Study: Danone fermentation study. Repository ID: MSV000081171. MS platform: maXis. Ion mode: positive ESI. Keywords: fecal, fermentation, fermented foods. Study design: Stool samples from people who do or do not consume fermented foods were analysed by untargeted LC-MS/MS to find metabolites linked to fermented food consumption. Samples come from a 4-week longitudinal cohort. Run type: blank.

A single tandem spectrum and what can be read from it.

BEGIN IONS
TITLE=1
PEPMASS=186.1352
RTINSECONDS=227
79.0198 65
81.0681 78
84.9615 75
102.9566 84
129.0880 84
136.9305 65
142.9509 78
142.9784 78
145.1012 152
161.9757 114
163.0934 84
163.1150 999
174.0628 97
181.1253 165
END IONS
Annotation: No formula scored well. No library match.
